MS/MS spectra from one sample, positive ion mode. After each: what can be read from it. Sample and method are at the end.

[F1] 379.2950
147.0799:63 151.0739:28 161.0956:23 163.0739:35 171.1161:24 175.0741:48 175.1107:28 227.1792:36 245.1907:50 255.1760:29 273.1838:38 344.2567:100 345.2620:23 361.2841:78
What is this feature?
Ion formula probably C22H39N2O3+. Confidence 0.54. RT = 289 s.
Peak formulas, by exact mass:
m/z 147.0799 C10H11O+
m/z 161.0956 C11H13O+
m/z 171.1161 C13H15+
m/z 175.0741 C11H11O2+
m/z 175.1107 C12H15O+
m/z 344.2567 C22H34NO2+ loss of H2O + NH3
m/z 361.2841 C22H37N2O2+ loss of H2O

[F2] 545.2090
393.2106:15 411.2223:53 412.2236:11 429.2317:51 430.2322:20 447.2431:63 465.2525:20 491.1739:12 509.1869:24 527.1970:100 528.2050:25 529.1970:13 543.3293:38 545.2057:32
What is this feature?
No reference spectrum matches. Candidate ion formulas, none certain: C23H37N4O7S2+, score 0.10. Precursor loses H2O to 527.1970, 2 H2O to 509.1869, SO3 to 465.2525. RT = 280 s

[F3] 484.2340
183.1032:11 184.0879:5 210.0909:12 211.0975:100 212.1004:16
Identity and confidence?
Tentatively CN(C(=O)Oc1cccc(-c2ccc(N3CCOCC3)cc2)c1)C1(c2ccnc(C#N)n2)CCCC1 or a related isomer (C28H29N5O3, [M+H]+). Confidence 0.51. RT = 345 s.
Peak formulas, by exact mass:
m/z 183.1032 C13H13N+•
m/z 210.0909 C14H12NO+
m/z 211.0975 C12H11N4+

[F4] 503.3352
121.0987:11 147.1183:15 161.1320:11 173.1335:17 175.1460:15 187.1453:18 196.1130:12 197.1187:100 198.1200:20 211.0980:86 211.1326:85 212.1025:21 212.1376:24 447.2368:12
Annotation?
Ion formula probably C30H47O6+. This scan alone may not settle the call. RT = 299 s

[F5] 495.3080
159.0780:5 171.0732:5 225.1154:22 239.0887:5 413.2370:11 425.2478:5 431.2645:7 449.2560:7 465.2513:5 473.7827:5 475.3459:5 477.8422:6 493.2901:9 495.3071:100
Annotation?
Ion formula probably C29H44NaO5+. RT = 336 s

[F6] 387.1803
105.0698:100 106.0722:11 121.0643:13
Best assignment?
Tentatively Cc1ccc(C2OC3COC(c4ccc(C)cc4)OC3C(C(O)CO)O2)cc1 (C22H26O6, [M+H]+). Confidence 0.51. RT = 315 s.
Chance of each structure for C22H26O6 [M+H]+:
Cc1ccc(C2OC3COC(c4ccc(C)cc4)OC3C(C(O)CO)O2)cc1: 51%
Cc1ccc(C2OCC(C3OC(c4ccc(C)cc4)OC3C(O)CO)O2)cc1: 5%
Cc1ccc(C2OCC(C(O)C(O)C3COC(c4ccc(C)cc4)O3)O2)cc1: 4%
other: 40%
Peak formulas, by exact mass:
m/z 105.0698 C8H9+
m/z 121.0643 C8H9O+

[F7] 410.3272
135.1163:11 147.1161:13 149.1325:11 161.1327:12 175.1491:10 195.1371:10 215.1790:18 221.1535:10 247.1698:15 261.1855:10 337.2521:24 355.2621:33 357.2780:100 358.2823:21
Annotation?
Likely ChenoDeoxyCholic acid, CC(CCC(=O)O)C1CCC2C3C(O)CC4CC(O)CCC4(C)C3CCC12C or a close isomer (C24H40O4, [M+NH4]+). Likely class: Steroids and steroid derivatives. Confidence 0.81. RT = 358 s.
Chance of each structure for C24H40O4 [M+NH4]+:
Deoxycholic acid, CC(CCC(=O)O)C1CCC2C3CCC4CC(O)CCC4(C)C3CC(O)C12C: 30%
ChenoDeoxyCholic acid, CC(CCC(=O)O)C1CCC2C3C(O)CC4CC(O)CCC4(C)C3CCC12C: 9%
Hyodeoxycholic acid, CC(CCC(=O)O)C1CCC2C3CC(O)C4CC(O)CCC4(C)C3CCC12C: 9%
CC(CCC(=O)O)C1CCC2C3CCC4CC(O)CCC4(C)C3C(O)CC12C: 5%
other: 47%
Peak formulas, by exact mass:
m/z 135.1163 C10H15+
m/z 147.1161 C11H15+
m/z 149.1325 C11H17+
m/z 161.1327 C12H17+
m/z 195.1371 C12H19O2+
m/z 215.1790 C16H23+
m/z 221.1535 C14H21O2+
m/z 357.2780 C24H37O2+ loss of 2 H2O + NH3

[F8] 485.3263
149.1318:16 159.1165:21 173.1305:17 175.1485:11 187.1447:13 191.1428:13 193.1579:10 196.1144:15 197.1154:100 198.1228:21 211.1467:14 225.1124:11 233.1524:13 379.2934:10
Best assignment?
The ion is C30H45O5+. RT = 300 s

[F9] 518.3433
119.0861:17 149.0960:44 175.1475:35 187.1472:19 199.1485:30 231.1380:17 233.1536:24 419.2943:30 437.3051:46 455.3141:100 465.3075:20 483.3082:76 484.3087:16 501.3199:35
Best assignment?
Ion formula probably C28H49NNaO6+. This scan alone may not settle the call. Confidence 0.65. RT = 338 s.
Peak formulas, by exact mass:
m/z 119.0861 C9H11+
m/z 149.0960 C10H13O+
m/z 175.1475 C13H19+
m/z 187.1472 C14H19+
m/z 199.1485 C15H19+
m/z 231.1380 C15H19O2+
m/z 233.1536 C15H21O2+
m/z 455.3141 C27H44NaO4+ loss of CH5NO2
m/z 501.3199 C28H46NaO6+ loss of NH3

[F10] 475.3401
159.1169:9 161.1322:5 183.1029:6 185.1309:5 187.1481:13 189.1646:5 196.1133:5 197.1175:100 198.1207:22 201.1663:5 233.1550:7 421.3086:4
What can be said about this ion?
The ion is C29H47O5+. This scan alone may not settle the call. Confidence 0.91. RT = 338 s.
Peak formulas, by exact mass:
m/z 159.1169 C12H15+
m/z 161.1322 C12H17+
m/z 187.1481 C14H19+
m/z 197.1175 C11H17O3+
m/z 421.3086 C29H41O2+ loss of 3 H2O

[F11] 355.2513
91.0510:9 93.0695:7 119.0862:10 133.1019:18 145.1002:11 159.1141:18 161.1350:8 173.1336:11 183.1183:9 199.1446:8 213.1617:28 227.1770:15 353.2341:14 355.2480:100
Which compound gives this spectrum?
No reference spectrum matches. Formula: undetermined. Small ions: 145.1002 C11H13+, 93.0695 C7H9+. RT = 279 s

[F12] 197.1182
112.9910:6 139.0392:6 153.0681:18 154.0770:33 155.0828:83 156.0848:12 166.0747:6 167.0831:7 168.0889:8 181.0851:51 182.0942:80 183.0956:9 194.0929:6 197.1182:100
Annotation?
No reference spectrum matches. Formula: undetermined. Small ions: 139.0392 C7H7O3+. RT = 286 s

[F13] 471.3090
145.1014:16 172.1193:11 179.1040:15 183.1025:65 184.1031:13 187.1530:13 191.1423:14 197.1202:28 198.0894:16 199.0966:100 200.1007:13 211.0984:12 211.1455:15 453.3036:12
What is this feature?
Ion formula probably C29H43O5+. This scan alone may not settle the call. RT = 295 s

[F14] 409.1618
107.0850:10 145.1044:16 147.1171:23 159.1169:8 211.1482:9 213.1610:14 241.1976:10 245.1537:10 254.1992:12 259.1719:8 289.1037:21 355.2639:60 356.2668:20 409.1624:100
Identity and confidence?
Ion formula probably C22H26NaO6+. This scan alone may not settle the call. RT = 312 s

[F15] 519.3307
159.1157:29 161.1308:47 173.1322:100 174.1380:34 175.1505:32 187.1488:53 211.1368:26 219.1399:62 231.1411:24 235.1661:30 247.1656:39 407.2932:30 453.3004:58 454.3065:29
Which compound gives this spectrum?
Ion formula probably C30H47O7+. Another ion of the same compound would help confirm this. RT = 303 s

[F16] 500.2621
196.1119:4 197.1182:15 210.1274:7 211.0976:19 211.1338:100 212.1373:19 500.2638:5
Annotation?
Ion formula probably C31H35N2O4+. The selected precursor is its M+1 isotope peak. RT = 287 s

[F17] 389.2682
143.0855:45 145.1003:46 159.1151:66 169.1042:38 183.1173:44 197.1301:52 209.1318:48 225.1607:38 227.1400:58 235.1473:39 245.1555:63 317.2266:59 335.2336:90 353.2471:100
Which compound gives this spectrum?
The ion is C24H37O4+. This scan alone may not settle the call. RT = 293 s

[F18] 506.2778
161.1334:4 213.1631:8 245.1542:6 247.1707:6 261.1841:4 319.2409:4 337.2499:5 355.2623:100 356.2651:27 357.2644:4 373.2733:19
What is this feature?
The ion is C24H44NO8S+. This scan alone may not settle the call. RT = 282 s

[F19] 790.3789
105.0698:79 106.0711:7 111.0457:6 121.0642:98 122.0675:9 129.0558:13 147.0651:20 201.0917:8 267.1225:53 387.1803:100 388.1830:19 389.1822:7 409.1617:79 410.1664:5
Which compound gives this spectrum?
Tentatively Cc1ccc(C2OC3COC(c4ccc(C)cc4)OC3C(C(O)CO)O2)cc1 (C22H26O6, [2M+NH4]+). Another ion of the same compound would help confirm this. Confidence 0.56. RT = 317 s.
Peak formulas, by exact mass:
m/z 105.0698 C8H9+
m/z 121.0642 C8H9O+
m/z 147.0651 C6H11O4+
m/z 267.1225 C14H19O5+
m/z 387.1803 C22H27O6+

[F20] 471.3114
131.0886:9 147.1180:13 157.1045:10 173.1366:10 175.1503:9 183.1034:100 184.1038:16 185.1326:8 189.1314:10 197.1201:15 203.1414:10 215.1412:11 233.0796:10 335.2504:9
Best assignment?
Tentatively C[N+]1=C(C=CC=C2N(CCCCCC(=O)NN)c3ccccc3C2(C)C)C(C)(C)c2ccccc21 (C30H39N4O, [M]+). This scan alone may not settle the call. Confidence 0.64. RT = 273 s.
Chance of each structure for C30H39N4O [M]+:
C[N+]1=C(C=CC=C2N(CCCCCC(=O)NN)c3ccccc3C2(C)C)C(C)(C)c2ccccc21: 64%
other: 36%
Peak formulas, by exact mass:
m/z 183.1034 C13H13N+•
m/z 185.1326 C14H17+
m/z 197.1201 C14H15N+•
m/z 215.1412 C13H17N3+•

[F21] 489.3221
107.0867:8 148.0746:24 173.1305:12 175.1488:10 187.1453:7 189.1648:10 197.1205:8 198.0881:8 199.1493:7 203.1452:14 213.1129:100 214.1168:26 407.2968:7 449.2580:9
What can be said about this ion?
Ion formula probably C29H45O6+. This scan alone may not settle the call. RT = 324 s

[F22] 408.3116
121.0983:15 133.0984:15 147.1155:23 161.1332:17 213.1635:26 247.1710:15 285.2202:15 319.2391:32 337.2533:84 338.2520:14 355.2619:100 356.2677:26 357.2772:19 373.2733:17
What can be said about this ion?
Ion formula probably C24H42NO4+. RT = 360 s

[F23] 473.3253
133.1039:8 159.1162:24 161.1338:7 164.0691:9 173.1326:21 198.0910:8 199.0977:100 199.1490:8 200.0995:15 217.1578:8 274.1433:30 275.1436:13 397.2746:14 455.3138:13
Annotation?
The ion is C29H45O5+. This scan alone may not settle the call. RT = 308 s

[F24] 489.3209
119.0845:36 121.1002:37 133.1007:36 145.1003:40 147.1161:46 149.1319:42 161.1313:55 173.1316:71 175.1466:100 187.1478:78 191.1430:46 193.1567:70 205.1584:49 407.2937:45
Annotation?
Ion C29H45O6+, likely [M+H]+ of C29H44O6; structure open. Confidence 0.90. RT = 300 s.
Chance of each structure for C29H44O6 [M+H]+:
CC1(C)CCC2(C(=O)O)CCC3=C(CCC4C3(C)CCC3C4(C)CC(O)C(O)C3(C)C(=O)O)C2C1: 15%
other: 85%
Peak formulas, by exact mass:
m/z 119.0845 C9H11+
m/z 121.1002 C9H13+
m/z 133.1007 C10H13+
m/z 145.1003 C11H13+
m/z 147.1161 C11H15+
m/z 149.1319 C11H17+
m/z 161.1313 C12H17+
m/z 173.1316 C13H17+
m/z 187.1478 C14H19+
m/z 191.1430 C13H19O+
m/z 205.1584 C14H21O+
m/z 407.2937 C28H39O2+ loss of CH6O4

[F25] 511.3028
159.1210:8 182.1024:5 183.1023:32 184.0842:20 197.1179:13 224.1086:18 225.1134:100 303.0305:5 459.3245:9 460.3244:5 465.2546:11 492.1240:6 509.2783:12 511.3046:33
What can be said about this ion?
Ion formula probably C29H44NaO6+. This scan alone may not settle the call. RT = 303 s

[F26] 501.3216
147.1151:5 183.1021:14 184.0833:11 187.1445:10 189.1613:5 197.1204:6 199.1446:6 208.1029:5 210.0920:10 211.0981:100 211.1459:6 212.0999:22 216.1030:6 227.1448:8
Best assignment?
Ion formula probably C30H45O6+. This scan alone may not settle the call. RT = 278 s

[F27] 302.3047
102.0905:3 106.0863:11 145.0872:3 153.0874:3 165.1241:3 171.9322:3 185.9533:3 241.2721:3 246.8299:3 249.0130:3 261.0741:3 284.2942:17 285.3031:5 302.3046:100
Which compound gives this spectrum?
Ion C18H40NO2+, likely [M+H]+ of C18H39NO2; structure open. Confidence 0.81. RT = 348 s.
Chance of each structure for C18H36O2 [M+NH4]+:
stearic acid, CCCCCCCCCCCCCCCCCC(=O)O: 19%
Methyl heptadecanoate, CCCCCCCCCCCCCCCCC(=O)OC: 3%
other: 78%
Peak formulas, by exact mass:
m/z 102.0905 C5H12NO+
m/z 106.0863 C4H12NO2+
m/z 284.2942 C18H38NO+ loss of H2O
m/z 302.3046 precursor

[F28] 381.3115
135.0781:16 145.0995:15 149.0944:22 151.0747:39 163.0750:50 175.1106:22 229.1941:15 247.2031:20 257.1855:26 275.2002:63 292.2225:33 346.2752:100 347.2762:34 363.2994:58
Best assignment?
The ion is C22H41N2O3+. This scan alone may not settle the call. RT = 306 s

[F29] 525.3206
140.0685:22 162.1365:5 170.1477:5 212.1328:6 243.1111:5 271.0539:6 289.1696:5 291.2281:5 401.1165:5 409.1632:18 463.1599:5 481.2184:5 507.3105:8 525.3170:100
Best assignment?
Ion formula probably C30H46NaO6+. This scan alone may not settle the call. RT = 328 s

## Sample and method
Sample origin: Mus musculus
Instrument: impact
Study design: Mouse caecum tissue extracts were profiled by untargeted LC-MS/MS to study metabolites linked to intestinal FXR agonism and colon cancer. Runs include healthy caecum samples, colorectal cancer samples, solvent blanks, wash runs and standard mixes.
Material: caecum tissue
Health: healthy
Method: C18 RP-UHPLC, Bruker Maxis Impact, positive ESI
Extract: methanol-water (1:1)
Project: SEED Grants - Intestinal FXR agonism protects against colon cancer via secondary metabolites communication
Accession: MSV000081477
